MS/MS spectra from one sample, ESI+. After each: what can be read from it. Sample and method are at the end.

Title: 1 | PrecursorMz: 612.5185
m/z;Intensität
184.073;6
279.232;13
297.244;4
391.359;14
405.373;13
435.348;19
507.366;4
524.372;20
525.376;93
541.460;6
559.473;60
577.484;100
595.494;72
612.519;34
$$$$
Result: Likely formula C36H66O6 ([M+NH4]+, ion C36H70NO6+). (p = 0.85). RT 138 s.
Peak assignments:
- 279.232 C18H31O2+
- 297.244 C18H33O3+
- 391.359 C26H47O2+
- 405.373 C27H49O2+
- 541.460 C36H61O3+
- 559.473 C36H63O4+
- 577.484 C36H65O5+
- 595.494 C36H67O6+
- 612.519 precursor

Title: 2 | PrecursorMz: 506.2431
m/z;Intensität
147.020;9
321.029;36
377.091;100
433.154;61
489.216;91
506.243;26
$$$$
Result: Likely formula C23H38O7P2 ([M+NH4]+, ion C23H42NO7P2+). (p = 0.81). RT 129 s.
Structure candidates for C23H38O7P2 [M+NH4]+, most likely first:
- CC(C)(C)c1cc(C(C)(C)C)c(OP2OCC3(CO2)COP(=O)(O)OC3)c(C(C)(C)C)c1 (in silico) (18%)
- something else (82%)
Peak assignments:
- 147.020 C5H8O3P+
- 321.029 C11H15O7P2+
- 377.091 C15H23O7P2+
- 433.154 C19H31O7P2+
- 489.216 C23H39O7P2+
- 506.243 precursor

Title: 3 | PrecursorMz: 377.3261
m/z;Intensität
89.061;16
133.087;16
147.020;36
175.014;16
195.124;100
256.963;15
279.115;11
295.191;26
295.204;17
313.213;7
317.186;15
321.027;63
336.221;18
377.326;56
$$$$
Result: Tentatively 2-[2-[2-(2-tridecoxyethoxy)ethoxy]ethoxy]ethanol, CCCCCCCCCCCCCOCCOCCOCCOCCO or a related isomer (C21H44O5, [M+H]+). RT 129 s.

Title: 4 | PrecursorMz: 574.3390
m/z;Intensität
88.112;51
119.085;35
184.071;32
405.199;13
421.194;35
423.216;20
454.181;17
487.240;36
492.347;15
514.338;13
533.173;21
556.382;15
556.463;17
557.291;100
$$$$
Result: By mass alone: 119.085 C9H11+, 88.112 C5H14N+. RT 127 s.

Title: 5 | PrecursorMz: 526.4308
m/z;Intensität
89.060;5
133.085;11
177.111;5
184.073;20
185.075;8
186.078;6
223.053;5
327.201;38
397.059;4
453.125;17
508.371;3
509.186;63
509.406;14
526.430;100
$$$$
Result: Losses from the precursor: NH3 to 509.406. By mass alone: 89.060 C4H9O2+. RT 125 s.

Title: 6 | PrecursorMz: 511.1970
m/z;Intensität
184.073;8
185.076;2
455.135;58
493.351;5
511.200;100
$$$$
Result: Likely formula C23H38O7P2 ([M+Na]+, ion C23H38NaO7P2+). Another ion of the same compound would help confirm this. (p = 0.73). RT 125 s.
Peak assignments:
- 184.073 C9H12O4+•
- 455.135 C19H30NaO7P2+
- 511.200 precursor

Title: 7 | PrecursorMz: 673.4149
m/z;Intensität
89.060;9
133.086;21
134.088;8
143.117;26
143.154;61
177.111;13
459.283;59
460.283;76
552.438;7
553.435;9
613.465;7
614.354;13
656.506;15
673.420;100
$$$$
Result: By mass alone: 133.086 C6H13O3+, 89.060 C4H9O2+. RT 128 s.

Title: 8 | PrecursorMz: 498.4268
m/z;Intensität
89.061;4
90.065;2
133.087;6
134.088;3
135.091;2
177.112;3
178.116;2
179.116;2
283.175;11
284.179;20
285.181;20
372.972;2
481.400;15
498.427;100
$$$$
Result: Losses from the precursor: NH3 to 481.400. By mass alone: 135.091 C8H11N2+, 133.087 C6H13O3+. RT 145 s.

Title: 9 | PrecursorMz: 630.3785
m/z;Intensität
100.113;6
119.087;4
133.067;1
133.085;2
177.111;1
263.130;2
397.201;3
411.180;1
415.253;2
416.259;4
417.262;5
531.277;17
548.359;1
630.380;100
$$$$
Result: By mass alone: 119.087 C9H11+, 100.113 C6H14N+. RT 133 s.

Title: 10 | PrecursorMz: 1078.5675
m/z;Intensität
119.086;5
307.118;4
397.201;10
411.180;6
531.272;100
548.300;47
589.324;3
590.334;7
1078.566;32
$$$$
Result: Ion formula probably C66H80NO12+. Another ion of the same compound would help confirm this. Much of the strong signal is not assigned to this ion. RT 126 s.

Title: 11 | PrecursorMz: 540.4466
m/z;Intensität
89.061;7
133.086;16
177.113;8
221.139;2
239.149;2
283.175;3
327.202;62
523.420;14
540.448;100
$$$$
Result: Likely formula C28H58O8 ([M+NH4]+, ion C28H62NO8+). (p = 0.87). RT 139 s.
Structure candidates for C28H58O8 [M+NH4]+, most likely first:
- CCCCCCCCCCCCCCOCCOCCOCCOCCOCCOCCOCCO (26%)
- CCCCCCCCCCCCC(C)OCCOCCOCCOCCOCCOCCOCCO (in silico) (6%)
- something else (68%)
Peak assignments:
- 283.175 C12H27O7+
- 327.202 C14H31O8+
- 523.420 C28H59O8+
- 540.448 precursor

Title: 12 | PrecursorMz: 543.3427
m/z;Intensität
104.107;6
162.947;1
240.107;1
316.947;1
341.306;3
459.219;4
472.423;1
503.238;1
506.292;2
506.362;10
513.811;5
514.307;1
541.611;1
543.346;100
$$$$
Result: By mass alone: 104.107 C5H14NO+. RT 137 s.

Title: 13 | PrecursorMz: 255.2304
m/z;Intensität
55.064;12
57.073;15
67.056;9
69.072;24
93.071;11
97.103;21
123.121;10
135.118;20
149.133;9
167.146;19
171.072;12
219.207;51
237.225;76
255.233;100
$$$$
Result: Ion formula probably C16H31O2+. RT 126 s.

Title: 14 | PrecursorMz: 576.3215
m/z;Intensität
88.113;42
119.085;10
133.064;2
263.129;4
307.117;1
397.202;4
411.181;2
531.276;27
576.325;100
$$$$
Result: By mass alone: 119.085 C9H11+, 88.113 C5H14N+. RT 122 s.

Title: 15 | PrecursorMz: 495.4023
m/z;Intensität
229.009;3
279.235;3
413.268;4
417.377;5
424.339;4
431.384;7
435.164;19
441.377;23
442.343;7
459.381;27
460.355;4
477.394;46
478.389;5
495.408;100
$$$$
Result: Ion formula probably C30H55O5+. RT 118 s.

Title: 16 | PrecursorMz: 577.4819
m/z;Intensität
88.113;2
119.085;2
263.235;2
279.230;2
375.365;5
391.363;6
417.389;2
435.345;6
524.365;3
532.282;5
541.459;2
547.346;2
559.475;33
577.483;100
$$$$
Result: Likely formula C36H64O5 ([M+H]+, ion C36H65O5+). A better scan would help confirm this. (p = 0.70). RT 138 s.
Peak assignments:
- 119.085 C9H11+
- 435.345 C27H47O4+
- 559.475 C36H63O4+
- 577.483 precursor

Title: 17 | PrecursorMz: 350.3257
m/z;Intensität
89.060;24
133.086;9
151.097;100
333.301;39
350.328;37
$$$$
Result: Tentatively 2-[2-(2-tridecoxyethoxy)ethoxy]ethanol, CCCCCCCCCCCCCOCCOCCOCCO or a related isomer (C19H40O4, [M+NH4]+). (p = 0.51). RT 132 s.
Structure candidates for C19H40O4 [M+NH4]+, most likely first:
- 2-[2-(2-tridecoxyethoxy)ethoxy]ethanol, CCCCCCCCCCCCCOCCOCCOCCO (51%)
- something else (49%)
Peak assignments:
- 151.097 C6H15O4+
- 333.301 C19H41O4+
- 350.328 precursor

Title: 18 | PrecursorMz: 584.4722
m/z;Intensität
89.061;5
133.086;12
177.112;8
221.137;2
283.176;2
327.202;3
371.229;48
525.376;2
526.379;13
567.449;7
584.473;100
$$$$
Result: Tentatively CCCCCCCCCCCCCCOCCOCCOCCOCCOCCOCCOCCOCCO or a related isomer (C30H62O9, [M+NH4]+). Class: Organooxygen compounds. (p = 0.51). RT 138 s.
Structure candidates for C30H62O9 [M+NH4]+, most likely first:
- CCCCCCCCCCCCCCOCCOCCOCCOCCOCCOCCOCCOCCO (39%)
- CCCCCCCCCCCCC(C)OCCOCCOCCOCCOCCOCCOCCOCCO (in silico) (5%)
- something else (56%)
Peak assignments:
- 133.086 C6H13O3+
- 177.112 C8H17O4+
- 283.176 C12H27O7+
- 327.202 C14H31O8+
- 371.229 C16H35O9+
- 567.449 C30H63O9+
- 584.473 precursor

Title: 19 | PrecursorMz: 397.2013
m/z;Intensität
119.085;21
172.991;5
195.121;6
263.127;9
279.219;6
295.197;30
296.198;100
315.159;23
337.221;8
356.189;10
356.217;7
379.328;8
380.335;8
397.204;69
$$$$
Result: Ion formula probably C24H29O5+. A better scan would help confirm this. RT 132 s.

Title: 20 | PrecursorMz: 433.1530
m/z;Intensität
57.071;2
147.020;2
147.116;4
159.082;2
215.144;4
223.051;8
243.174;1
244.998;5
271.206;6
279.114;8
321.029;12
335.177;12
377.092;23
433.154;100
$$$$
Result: Ion formula probably C24H27NaO4P+. Another ion of the same compound would help confirm this. (p = 0.68). RT 124 s.
Peak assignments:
- 159.082 C11H11O+
- 215.144 C15H19O+
- 244.998 C10H7NaO4P+
- 321.029 C16H11NaO4P+
- 377.092 C20H19NaO4P+
- 433.154 precursor

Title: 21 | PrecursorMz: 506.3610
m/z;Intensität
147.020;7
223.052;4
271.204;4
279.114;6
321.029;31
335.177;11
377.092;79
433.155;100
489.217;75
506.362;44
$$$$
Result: Ion formula probably C26H53NO6P+. Much of the strong signal is not assigned to this ion. RT 119 s.

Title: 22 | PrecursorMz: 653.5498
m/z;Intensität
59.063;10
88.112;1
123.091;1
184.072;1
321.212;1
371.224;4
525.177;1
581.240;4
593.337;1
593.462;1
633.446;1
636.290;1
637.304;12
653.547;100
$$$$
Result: Ion formula probably C38H73N2O6+. Another ion of the same compound would help confirm this. RT 149 s.

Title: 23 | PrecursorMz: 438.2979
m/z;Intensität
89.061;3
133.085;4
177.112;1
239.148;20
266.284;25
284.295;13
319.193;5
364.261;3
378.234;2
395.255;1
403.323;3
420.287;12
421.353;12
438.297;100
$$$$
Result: Likely the lipid LPE O-16:1 (C21H44NO6P, [M+H]+). (p = 0.86). RT 117 s.
Peak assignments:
- 266.284 C18H36N+
- 284.295 C18H38NO+
- 364.261 C18H39NO4P+
- 395.255 C19H40O6P+
- 420.287 C21H43NO5P+
- 438.297 precursor

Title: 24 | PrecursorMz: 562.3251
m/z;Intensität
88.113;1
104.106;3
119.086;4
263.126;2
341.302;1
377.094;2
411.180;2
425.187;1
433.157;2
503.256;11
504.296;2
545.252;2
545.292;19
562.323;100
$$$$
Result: By mass alone: 119.086 C9H11+, 104.106 C5H14NO+, 88.113 C5H14N+. RT 148 s.

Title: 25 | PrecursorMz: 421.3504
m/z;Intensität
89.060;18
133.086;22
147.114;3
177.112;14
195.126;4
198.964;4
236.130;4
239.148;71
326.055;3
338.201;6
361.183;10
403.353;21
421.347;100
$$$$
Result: By mass alone: 89.060 C4H9O2+. Candidate ion formulas, none certain: C23H49O6+, score 0.30. RT 124 s.

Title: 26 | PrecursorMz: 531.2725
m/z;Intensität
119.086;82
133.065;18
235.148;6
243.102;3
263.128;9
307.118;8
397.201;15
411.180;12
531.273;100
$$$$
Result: Ion formula probably C33H39O6+. Another ion of the same compound would help confirm this. (p = 0.84). RT 127 s.
Peak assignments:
- 119.086 C9H11+
- 133.065 C9H9O+
- 235.148 C18H19+
- 263.128 C15H19O4+
- 307.118 C16H19O6+
- 397.201 C24H29O5+
- 411.180 C24H27O6+
- 531.273 precursor

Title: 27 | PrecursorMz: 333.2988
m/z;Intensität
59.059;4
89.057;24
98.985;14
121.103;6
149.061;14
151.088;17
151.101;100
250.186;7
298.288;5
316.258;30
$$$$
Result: Composition C19H41O4+; not identified further. A better scan would help confirm this. RT 132 s.

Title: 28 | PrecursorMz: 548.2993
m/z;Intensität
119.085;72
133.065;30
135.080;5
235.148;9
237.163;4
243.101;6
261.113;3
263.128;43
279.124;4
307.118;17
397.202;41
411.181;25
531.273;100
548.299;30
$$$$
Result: Likely formula C33H38O6 ([M+NH4]+, ion C33H42NO6+). (p = 0.89). RT 125 s.
Peak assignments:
- 119.085 C9H11+
- 133.065 C9H9O+
- 135.080 C9H11O+
- 235.148 C18H19+
- 243.101 C15H15O3+
- 263.128 C15H19O4+
- 307.118 C16H19O6+
- 397.202 C24H29O5+
- 411.181 C24H27O6+
- 531.273 C33H39O6+
- 548.299 precursor

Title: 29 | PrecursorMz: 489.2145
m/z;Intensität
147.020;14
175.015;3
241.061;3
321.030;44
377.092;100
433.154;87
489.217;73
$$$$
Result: Ion formula probably C23H39O7P2+. Another ion of the same compound would help confirm this. (p = 0.52). RT 125 s.
Peak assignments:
- 147.020 C5H8O3P+
- 321.030 C11H15O7P2+
- 377.092 C15H23O7P2+
- 433.154 C19H31O7P2+
- 489.217 precursor

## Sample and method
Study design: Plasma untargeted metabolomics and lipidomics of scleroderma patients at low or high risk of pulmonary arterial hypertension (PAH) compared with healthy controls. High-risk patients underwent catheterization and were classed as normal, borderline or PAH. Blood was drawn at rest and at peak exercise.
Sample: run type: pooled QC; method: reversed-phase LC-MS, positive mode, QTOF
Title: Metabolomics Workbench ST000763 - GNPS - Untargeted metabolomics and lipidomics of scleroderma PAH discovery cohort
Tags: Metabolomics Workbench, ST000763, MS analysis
